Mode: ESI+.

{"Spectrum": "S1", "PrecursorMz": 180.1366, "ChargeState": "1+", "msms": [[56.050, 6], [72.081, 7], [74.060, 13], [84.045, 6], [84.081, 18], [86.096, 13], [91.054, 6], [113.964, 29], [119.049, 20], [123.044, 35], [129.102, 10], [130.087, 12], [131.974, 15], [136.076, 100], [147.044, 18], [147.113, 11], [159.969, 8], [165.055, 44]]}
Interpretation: By mass alone: 91.054 C7H7+, 86.096 C5H12N+, 84.081 C5H10N+, 84.045 C4H6NO+, 74.060 C3H8NO+, 72.081 C4H10N+, 56.050 C3H6N+. Possible markers: 84.081 (lysine or pipecolate immonium). Elutes at 38 s.

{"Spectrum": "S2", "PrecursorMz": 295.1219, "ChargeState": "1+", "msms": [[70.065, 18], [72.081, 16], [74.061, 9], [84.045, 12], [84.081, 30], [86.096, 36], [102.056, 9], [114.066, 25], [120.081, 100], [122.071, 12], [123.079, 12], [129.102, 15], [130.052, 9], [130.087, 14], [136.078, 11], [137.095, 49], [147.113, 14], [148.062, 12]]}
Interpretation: By mass alone: 120.081 C8H10N+, 102.056 C4H8NO2+, 86.096 C5H12N+, 84.081 C5H10N+, 84.045 C4H6NO+, 74.061 C3H8NO+, 72.081 C4H10N+, 70.065 C4H8N+. Possible markers: 120.081 (phenylalanine immonium), 86.096 (leucine or isoleucine immonium), 84.081 (lysine or pipecolate immonium). Formula candidates: C13H19N4O2S+ 0.18. Elutes at 43 s.

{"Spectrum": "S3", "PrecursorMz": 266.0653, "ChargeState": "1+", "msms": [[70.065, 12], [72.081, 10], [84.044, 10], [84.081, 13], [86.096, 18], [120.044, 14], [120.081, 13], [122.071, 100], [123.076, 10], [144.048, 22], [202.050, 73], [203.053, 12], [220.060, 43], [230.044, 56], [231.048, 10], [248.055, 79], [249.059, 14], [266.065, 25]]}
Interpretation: C12H12NO6+; most likely C12H11NO6 as [M+H]+. No structure assigned. Elutes at 49 s.
Fragment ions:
70.065 C4H8N+
84.044 C4H6NO+
120.044 C7H6NO+
120.081 C8H10N+
202.050 C11H8NO3+ loss of CH2O2 + H2O
220.060 C11H10NO4+ loss of CH2O2
230.044 C12H8NO4+ loss of 2 H2O
248.055 C12H10NO5+ loss of H2O
266.065 C12H12NO6+ (precursor)

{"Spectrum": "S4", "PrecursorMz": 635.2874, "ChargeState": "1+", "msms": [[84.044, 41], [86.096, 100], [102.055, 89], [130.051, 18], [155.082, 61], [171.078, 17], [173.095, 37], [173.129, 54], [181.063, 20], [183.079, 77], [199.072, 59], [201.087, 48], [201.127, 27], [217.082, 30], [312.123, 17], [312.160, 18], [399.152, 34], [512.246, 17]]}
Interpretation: By mass alone: 102.055 C4H8NO2+, 86.096 C5H12N+, 84.044 C4H6NO+. Possible markers: 86.096 (leucine or isoleucine immonium), 84.044 (glutamate or glutamine fragment). Elutes at 50 s.

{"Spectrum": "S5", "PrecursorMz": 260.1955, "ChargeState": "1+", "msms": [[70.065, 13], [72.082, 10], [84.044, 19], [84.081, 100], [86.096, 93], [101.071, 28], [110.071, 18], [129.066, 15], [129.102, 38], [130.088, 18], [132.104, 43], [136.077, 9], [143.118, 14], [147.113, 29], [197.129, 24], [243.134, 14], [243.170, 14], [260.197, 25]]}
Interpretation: Likely H-Lys-Leu-OH, CC(C)CC(NC(=O)C(N)CCCCN)C(=O)O or a close isomer (C12H25N3O3, [M+H]+). Class: Carboxylic acids and derivatives. Elutes at 51 s.
Fragment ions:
70.065 C4H8N+
72.082 C4H10N+
84.044 C4H6NO+
84.081 C5H10N+
86.096 C5H12N+
101.071 C4H9N2O+
110.071 C5H8N3+
129.066 C5H9N2O2+
129.102 C6H13N2O+
143.118 C7H15N2O+
147.113 C6H15N2O2+
197.129 C10H17N2O2+ loss of C2H9NO
243.170 C12H23N2O3+ loss of NH3
260.197 C12H26N3O3+ (precursor)
Ranked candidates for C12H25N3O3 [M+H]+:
H-Lys-Leu-OH, CC(C)CC(NC(=O)C(N)CCCCN)C(=O)O (15%)
Lysyl-Isoleucine, CCC(C)C(NC(=O)C(N)CCCCN)C(=O)O (5%)
other (80%)

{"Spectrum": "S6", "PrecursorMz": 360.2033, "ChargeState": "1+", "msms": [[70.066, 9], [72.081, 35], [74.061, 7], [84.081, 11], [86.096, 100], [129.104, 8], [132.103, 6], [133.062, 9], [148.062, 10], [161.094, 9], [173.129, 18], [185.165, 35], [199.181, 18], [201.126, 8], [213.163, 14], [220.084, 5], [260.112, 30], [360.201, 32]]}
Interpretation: By mass alone: 132.103 C6H14NO2+, 86.096 C5H12N+, 84.081 C5H10N+, 74.061 C3H8NO+, 72.081 C4H10N+, 70.066 C4H8N+. Possible markers: 86.096 (leucine or isoleucine immonium). Elutes at 59 s.

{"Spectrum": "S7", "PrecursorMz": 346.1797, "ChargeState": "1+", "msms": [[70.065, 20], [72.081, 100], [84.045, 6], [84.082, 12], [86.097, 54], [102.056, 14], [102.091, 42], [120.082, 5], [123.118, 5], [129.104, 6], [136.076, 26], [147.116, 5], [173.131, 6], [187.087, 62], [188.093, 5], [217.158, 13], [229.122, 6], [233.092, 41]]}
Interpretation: By mass alone: 102.056 C4H8NO2+, 86.097 C5H12N+, 84.082 C5H10N+, 84.045 C4H6NO+, 72.081 C4H10N+, 70.065 C4H8N+. Possible markers: 86.097 (leucine or isoleucine immonium), 70.065 (proline immonium). Formula candidates: C15H28N3O4S+ 0.10. Elutes at 83 s.

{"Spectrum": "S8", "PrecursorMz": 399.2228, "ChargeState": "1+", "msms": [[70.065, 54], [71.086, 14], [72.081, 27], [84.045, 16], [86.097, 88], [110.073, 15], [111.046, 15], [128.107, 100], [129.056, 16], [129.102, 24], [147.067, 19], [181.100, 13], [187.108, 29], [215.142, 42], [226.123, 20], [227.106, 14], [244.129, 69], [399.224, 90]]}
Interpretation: C18H31N4O6+; most likely C18H30N4O6 as [M+H]+. No structure assigned. Elutes at 87 s.
Fragment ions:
70.065 C4H8N+
71.086 C5H11+
72.081 C4H10N+
84.045 C4H6NO+
86.097 C5H12N+
128.107 C7H14NO+
129.056 C9H7N+•
129.102 C6H13N2O+
147.067 C7H7N4+
181.100 C14H13+
187.108 C8H15N2O3+
215.142 C15H19O+
226.123 C15H16NO+
227.106 C15H15O2+
244.129 C10H18N3O4+
399.224 C18H31N4O6+ (precursor)

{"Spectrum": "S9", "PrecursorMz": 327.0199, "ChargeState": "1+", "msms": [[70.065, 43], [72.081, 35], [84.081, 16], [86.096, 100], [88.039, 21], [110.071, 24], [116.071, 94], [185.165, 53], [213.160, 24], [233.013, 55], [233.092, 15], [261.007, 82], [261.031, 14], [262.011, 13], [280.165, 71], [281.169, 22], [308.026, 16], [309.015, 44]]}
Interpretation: Best ion formula, uncertain: C11H11N4O4S2+. This scan alone may not settle the call. Elutes at 103 s.

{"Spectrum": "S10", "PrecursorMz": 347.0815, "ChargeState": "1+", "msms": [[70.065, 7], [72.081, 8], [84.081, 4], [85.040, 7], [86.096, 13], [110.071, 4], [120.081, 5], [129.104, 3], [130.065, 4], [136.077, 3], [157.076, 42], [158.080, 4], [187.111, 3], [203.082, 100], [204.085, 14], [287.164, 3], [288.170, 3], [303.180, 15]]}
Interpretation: By mass alone: 157.076 C10H9N2+, 86.096 C5H12N+, 85.040 C3H5N2O+, 72.081 C4H10N+, 70.065 C4H8N+. Formula candidates: C15H15N4O4S+ 0.16. Elutes at 111 s.

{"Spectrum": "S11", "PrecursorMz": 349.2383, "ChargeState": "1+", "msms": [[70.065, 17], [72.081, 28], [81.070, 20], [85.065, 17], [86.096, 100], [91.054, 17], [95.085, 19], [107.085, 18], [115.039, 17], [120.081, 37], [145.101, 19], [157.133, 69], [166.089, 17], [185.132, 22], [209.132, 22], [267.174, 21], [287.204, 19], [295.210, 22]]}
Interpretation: By mass alone: 145.101 C11H13+, 120.081 C8H10N+, 115.039 C5H7O3+, 107.085 C8H11+, 95.085 C7H11+, 91.054 C7H7+, 86.096 C5H12N+, 81.070 C6H9+, 72.081 C4H10N+, 70.065 C4H8N+. Possible markers: 120.081 (phenylalanine immonium), 91.054 (benzyl or tropylium), 86.096 (leucine or isoleucine immonium). Elutes at 151 s.

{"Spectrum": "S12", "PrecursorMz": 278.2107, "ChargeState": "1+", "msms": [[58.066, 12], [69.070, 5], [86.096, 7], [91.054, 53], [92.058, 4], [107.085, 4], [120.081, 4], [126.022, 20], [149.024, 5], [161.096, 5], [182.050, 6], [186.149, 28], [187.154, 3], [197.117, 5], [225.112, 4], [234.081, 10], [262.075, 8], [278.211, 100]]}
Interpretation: C17H28NO2+; most likely C17H28NO2 as [M]+. No structure assigned. Elutes at 162 s.
Fragment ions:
58.066 C3H8N+
69.070 C5H9+
86.096 C5H12N+
91.054 C7H7+
107.085 C8H11+
120.081 C8H10N+
161.096 C11H13O+
186.149 C10H20NO2+ loss of C7H8
278.211 C17H28NO2+ (precursor)
Ranked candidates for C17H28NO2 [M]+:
C[N+](C)(CCCCCCCC(=O)O)Cc1ccccc1 (in silico) (17%)
other (83%)

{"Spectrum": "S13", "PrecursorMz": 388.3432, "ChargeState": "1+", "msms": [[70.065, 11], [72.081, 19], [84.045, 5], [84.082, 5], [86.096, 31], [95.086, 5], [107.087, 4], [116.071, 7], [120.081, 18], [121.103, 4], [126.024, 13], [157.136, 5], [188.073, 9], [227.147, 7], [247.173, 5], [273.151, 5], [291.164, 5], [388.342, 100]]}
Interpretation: By mass alone: 120.081 C8H10N+, 116.071 C5H10NO2+, 95.086 C7H11+, 86.096 C5H12N+, 84.082 C5H10N+, 84.045 C4H6NO+, 72.081 C4H10N+, 70.065 C4H8N+. Possible markers: 120.081 (phenylalanine immonium), 86.096 (leucine or isoleucine immonium), 84.082 (lysine or pipecolate immonium). Formula candidates: C22H46NO4+ 0.48. Elutes at 163 s.

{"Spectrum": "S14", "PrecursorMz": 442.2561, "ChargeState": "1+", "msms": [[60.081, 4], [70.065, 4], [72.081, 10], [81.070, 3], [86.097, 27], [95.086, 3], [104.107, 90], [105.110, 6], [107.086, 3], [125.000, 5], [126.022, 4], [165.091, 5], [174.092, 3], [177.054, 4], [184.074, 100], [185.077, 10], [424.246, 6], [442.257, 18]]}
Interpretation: A weak lead: LPC 11:0;O, C19H40NO8P, [M+H]+. Elutes at 178 s.
Fragment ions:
60.081 C3H10N+
70.065 C4H8N+
72.081 C4H10N+
86.097 C5H12N+
104.107 C5H14NO+
125.000 C2H6O4P+
165.091 C10H13O2+
184.074 C5H15NO4P+
424.246 C19H39NO7P+ loss of H2O
442.257 C19H41NO8P+ (precursor)

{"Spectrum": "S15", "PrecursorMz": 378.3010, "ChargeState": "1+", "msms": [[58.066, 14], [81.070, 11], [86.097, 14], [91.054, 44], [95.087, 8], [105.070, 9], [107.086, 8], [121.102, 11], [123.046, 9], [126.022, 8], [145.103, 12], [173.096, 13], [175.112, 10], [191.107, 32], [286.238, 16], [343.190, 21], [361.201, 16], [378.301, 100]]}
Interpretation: C23H40NO3+; most likely C23H40NO3 as [M]+. No structure assigned. Elutes at 178 s.
Fragment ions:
58.066 C3H8N+
81.070 C6H9+
86.097 C5H12N+
91.054 C7H7+
95.087 C7H11+
105.070 C8H9+
107.086 C8H11+
121.102 C9H13+
173.096 C12H13O+
175.112 C12H15O+
191.107 C12H15O2+
286.238 C16H32NO3+ loss of C7H8
378.301 C23H40NO3+ (precursor)
Ranked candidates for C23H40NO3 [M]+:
C[N+](C)(CCCCCCCCCCCCC(O)C(=O)O)Cc1ccccc1 (in silico) (13%)
other (87%)

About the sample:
Organism: Mus musculus
Acquired on: Q-Exactive
Preparation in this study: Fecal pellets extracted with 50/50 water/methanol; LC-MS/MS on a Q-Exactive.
Run details: setting: On counter; dose: 4 weeks; extract: 50/50 water/methanol; medium: high-fat diet; genotype: LDLR knockout; time: collection 4; cage: 11; material: feces; treatment: room air control; latitude and longitude as deposited: 32.84 N, 117.26 W
Title: Mouse Fecal Metabolites
Tags: Mouse, Fecal, Feces
